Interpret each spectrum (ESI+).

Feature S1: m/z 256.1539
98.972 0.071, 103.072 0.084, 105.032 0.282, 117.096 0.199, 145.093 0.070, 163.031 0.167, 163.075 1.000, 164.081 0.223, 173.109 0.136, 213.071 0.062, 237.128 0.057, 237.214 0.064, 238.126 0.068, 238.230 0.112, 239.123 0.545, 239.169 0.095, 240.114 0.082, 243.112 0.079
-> Ion formula C13H22NO4+; adduct and structure open. This scan alone may not settle the call. Much of the strong signal is not assigned to this ion. tR 4.1 min.

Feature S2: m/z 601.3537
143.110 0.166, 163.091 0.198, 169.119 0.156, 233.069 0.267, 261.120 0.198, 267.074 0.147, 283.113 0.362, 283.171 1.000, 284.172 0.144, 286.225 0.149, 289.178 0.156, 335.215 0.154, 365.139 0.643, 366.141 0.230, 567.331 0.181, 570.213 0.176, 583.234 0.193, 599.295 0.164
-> Tentative composition C38H49O6+. This scan alone may not settle the call. Much of the strong signal is not assigned to this ion. tR 4.4 min.

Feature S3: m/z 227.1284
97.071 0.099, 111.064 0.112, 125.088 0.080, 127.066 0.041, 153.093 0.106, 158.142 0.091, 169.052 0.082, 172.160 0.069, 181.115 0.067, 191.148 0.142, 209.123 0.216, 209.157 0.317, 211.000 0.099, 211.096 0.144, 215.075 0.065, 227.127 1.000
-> Tentative composition C12H19O4+. This scan alone may not settle the call. tR 4.4 min.

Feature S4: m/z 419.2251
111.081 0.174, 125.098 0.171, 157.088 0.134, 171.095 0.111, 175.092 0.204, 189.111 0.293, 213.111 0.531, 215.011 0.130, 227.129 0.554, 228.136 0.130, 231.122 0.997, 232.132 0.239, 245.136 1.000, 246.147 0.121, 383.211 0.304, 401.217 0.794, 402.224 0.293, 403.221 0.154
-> Tentative composition C20H35O9+. tR 4.1 min.
Peak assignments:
m/z 401.217 C20H33O8+
m/z 245.136 C12H21O5+
m/z 231.122 C11H19O5+
m/z 227.129 C12H19O4+
m/z 213.111 C11H17O4+
m/z 189.111 C9H17O4+
m/z 111.081 C7H11O+

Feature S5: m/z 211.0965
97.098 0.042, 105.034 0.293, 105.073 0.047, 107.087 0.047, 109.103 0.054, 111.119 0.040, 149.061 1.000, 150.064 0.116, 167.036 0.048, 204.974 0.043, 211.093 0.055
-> Likely 2-(2-Hydroxyethoxy)ethyl benzoate, O=C(OCCOCCO)c1ccccc1 (C11H14O4, [M+H]+). Class: Benzene and substituted derivatives. This scan alone may not settle the call. tR 4.3 min.
Candidates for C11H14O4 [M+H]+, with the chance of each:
0.76 2-(2-Hydroxyethoxy)ethyl benzoate, O=C(OCCOCCO)c1ccccc1
0.24 other
Peak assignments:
m/z 149.061 C9H9O2+ (piece *CCOC(=O)c1ccccc1)
m/z 107.087 C8H11+
m/z 105.034 C7H5O+ benzoyl

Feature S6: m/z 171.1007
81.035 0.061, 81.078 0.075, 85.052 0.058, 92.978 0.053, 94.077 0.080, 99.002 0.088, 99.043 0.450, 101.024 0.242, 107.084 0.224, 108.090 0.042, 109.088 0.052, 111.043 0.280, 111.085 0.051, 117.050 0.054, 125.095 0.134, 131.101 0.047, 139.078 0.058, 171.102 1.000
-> Tentative composition C9H15O3+. tR 4.1 min.
Candidates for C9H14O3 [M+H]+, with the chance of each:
0.11 5-methyl-3-(2-oxobutyl)-dihydrofuran-2-one, CCC(=O)CC1CC(C)OC1=O
0.04 3-(5-methoxy-2,5-dihydrofuran-2-yl)butan-2-one, COC1C=CC(C(C)C(C)=O)O1
0.85 other
Peak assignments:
m/z 171.102 C9H15O3+ (precursor)
m/z 125.095 C8H13O+
m/z 111.043 C6H7O2+
m/z 101.024 C4H5O3+
m/z 99.043 C5H7O2+
m/z 81.035 C5H5O+

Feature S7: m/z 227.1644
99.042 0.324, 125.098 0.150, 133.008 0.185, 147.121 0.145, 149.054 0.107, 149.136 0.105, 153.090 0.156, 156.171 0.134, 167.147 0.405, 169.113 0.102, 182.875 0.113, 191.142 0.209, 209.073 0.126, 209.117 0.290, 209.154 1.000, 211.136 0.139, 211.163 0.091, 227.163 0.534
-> Tentative composition C13H23O3+. tR 4.3 min.

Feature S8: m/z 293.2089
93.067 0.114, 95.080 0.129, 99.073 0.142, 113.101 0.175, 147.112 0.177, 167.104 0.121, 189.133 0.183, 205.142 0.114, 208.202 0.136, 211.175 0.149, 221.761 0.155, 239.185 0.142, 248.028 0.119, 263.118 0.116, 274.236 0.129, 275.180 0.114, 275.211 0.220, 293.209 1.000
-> Tentative composition C18H29O3+. This scan alone may not settle the call. Much of the strong signal is not assigned to this ion. tR 4.4 min.

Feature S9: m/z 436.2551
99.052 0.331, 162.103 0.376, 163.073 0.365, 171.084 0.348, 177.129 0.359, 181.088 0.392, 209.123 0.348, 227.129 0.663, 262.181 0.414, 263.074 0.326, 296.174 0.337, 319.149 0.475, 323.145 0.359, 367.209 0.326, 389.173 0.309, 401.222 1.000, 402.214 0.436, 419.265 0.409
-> Tentative composition C20H38NO9+. Another ion of the same compound would help confirm this. tR 4.1 min.

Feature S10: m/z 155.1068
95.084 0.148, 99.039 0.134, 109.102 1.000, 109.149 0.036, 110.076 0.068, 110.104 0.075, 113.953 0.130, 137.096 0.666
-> C9H15O2+; most likely C9H14O2 as [M+H]+. No structure assigned. This scan alone may not settle the call. tR 4.3 min.
Candidates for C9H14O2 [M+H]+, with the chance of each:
0.34 4-methyl-2-propan-2-yl-2,3-dihydropyran-6-one, CC1=CC(=O)OC(C(C)C)C1
0.14 2-nonen-4-olide, CCCCCC1C=CC(=O)O1
0.03 2-butan-2-yl-2,3-dihydropyran-6-one, CCC(C)C1CC=CC(=O)O1
0.03 2-butyl-3-methyl-2H-furan-5-one, CCCCC1OC(=O)C=C1C
0.03 2-(3-methylcyclohexen-1-yl)acetic acid, CC1C=C(CC(=O)O)CCC1
0.43 other
Peak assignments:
m/z 137.096 C9H13O+
m/z 109.102 C8H13+

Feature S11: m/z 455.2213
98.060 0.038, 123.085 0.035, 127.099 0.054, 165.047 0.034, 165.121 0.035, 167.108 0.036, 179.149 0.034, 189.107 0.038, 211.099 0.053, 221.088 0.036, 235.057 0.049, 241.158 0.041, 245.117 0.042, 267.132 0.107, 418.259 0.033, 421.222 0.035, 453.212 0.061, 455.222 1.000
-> Tentative composition C21H36NaO9+. Another ion of the same compound would help confirm this. tR 4.3 min.

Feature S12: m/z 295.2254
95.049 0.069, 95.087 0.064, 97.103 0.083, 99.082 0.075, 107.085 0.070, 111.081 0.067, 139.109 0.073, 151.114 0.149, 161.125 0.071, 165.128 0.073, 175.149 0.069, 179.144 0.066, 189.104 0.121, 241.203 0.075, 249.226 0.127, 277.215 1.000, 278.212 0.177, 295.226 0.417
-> Ion formula C18H31O3+; adduct and structure open. tR 4.2 min.
Peak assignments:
m/z 277.215 C18H29O2+
m/z 179.144 C12H19O+
m/z 175.149 C13H19+
m/z 165.128 C11H17O+
m/z 111.081 C7H11O+
m/z 107.085 C8H11+
m/z 99.082 C6H11O+
m/z 97.103 C7H13+
m/z 95.087 C7H11+
m/z 95.049 C6H7O+

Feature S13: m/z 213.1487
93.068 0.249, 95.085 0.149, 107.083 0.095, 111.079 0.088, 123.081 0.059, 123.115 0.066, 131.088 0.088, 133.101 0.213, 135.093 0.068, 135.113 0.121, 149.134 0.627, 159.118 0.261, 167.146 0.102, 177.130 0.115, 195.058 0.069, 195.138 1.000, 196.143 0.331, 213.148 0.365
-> C12H21O3+; most likely C12H20O3 as [M+H]+. No structure assigned. tR 4.2 min.
Candidates, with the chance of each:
0.17 Dodecanedioic acid, O=C(O)CCCCCCCCCCC(=O)O as [M+H-H2O]+
0.05 oxacyclotridecane-2,9-dione, O=C1CCCCCCC(=O)OCCCC1 as [M+H]+
0.78 other
Peak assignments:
m/z 213.148 C12H21O3+ (precursor)
m/z 195.138 C12H19O2+
m/z 159.118 C12H15+
m/z 149.134 C11H17+
m/z 133.101 C10H13+
m/z 123.115 C9H15+
m/z 123.081 C8H11O+
m/z 111.079 C7H11O+
m/z 95.085 C7H11+
m/z 93.068 C7H9+

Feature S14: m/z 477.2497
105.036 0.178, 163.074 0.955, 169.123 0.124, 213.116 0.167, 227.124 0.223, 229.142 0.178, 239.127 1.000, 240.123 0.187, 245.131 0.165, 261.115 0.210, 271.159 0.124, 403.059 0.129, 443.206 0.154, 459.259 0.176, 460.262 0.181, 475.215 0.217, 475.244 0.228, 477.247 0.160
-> Tentative composition C26H37O8+. This scan alone may not settle the call. tR 4.1 min.
Peak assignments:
m/z 443.206 C25H31O7+
m/z 245.131 C19H17+
m/z 239.127 C13H19O4+
m/z 229.142 C12H21O4+
m/z 169.123 C10H17O2+
m/z 163.074 C10H11O2+

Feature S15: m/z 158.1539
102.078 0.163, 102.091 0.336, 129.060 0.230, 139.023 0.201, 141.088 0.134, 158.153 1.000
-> C9H20NO+; most likely C9H19NO as [M+H]+. No structure assigned. tR 4.4 min.

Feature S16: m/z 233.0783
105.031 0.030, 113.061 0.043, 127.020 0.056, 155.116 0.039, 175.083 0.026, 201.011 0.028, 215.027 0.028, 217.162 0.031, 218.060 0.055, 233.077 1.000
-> Ion formula C11H14NaO4+; adduct and structure open. Another ion of the same compound would help confirm this. tR 4.3 min.

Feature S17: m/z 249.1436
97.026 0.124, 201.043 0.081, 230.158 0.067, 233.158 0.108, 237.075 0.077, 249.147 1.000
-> Tentative composition C13H22NaO3+. Another ion of the same compound would help confirm this. tR 4.2 min.

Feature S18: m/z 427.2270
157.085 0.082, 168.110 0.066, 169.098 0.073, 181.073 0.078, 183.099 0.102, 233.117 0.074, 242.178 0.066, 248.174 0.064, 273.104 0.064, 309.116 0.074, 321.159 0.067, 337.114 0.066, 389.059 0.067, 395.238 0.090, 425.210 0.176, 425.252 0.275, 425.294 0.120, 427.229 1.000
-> Ion formula C20H36NaO8+; adduct and structure open. Another ion of the same compound would help confirm this. tR 4.2 min.

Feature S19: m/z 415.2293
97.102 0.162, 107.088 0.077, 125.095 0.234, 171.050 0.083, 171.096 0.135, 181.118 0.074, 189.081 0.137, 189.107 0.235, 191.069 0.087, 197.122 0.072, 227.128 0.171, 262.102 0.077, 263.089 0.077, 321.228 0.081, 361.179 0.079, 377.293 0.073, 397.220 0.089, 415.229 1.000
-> Tentative composition C21H35O8+. Another ion of the same compound would help confirm this. tR 4.3 min.

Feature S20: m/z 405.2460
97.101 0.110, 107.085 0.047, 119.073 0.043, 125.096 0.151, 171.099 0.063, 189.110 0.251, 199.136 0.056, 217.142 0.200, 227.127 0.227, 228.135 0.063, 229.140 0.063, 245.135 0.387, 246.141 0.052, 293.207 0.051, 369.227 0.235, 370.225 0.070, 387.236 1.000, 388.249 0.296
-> Tentative composition C20H37O8+. tR 4.2 min.
Peak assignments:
m/z 387.236 C20H35O7+
m/z 369.227 C20H33O6+
m/z 227.127 C12H19O4+
m/z 217.142 C11H21O4+
m/z 125.096 C8H13O+
m/z 107.085 C8H11+
m/z 97.101 C7H13+

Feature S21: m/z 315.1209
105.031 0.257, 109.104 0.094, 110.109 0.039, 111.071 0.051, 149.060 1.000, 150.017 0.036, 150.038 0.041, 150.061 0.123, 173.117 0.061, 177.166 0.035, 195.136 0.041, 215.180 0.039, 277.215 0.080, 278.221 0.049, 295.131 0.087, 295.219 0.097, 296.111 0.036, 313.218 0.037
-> Tentatively Diethylene glycol dibenzoate, O=C(OCCOCCOC(=O)c1ccccc1)c1ccccc1 (C18H18O5, [M+H]+). tR 4.2 min.
Candidates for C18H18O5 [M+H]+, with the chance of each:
0.58 Diethylene glycol dibenzoate, O=C(OCCOCCOC(=O)c1ccccc1)c1ccccc1
0.42 other
Peak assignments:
m/z 149.060 C9H9O2+

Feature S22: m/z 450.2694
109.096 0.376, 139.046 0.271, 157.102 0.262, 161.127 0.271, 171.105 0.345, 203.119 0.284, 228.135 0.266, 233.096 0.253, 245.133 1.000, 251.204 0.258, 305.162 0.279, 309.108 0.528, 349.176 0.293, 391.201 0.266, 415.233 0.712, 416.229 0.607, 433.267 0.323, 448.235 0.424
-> Tentative composition C21H40NO9+. This scan alone may not settle the call. tR 4.3 min.
Peak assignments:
m/z 416.229 C20H34NO8+
m/z 415.233 C21H35O8+
m/z 305.162 C14H25O7+
m/z 245.133 C19H17+
m/z 233.096 C17H13O+
m/z 157.102 C12H13+

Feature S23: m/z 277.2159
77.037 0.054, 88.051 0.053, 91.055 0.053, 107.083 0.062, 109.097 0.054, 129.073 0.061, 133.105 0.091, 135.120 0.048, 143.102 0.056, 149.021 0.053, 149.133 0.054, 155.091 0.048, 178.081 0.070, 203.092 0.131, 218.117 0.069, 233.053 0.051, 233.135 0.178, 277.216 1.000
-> Tentative composition C18H29O2+. This scan alone may not settle the call. tR 4.2 min.

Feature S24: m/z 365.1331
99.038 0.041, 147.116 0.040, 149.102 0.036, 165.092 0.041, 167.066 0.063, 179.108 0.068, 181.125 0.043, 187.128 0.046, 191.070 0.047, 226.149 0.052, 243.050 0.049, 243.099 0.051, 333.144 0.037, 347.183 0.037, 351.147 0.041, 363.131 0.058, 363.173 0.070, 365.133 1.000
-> Ion formula C20H22NaO5+; adduct and structure open. Another ion of the same compound would help confirm this. tR 4.2 min.

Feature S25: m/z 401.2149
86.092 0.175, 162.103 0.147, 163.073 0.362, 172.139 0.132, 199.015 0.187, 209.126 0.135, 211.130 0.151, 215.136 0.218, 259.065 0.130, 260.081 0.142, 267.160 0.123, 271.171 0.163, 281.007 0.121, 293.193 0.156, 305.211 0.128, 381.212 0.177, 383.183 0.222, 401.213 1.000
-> Tentative composition C20H33O8+. Another ion of the same compound would help confirm this. Much of the strong signal is not assigned to this ion. tR 4.1 min.

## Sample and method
Species: Homo sapiens
Acquired on: maXis
Study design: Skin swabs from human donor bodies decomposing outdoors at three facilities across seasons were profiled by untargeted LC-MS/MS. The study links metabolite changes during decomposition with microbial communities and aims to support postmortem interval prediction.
Extract: 80% methanol
Material: skin swab
Method: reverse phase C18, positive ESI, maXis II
Treatment: decomposition of donor body outdoors
Clinical group: deceased
Data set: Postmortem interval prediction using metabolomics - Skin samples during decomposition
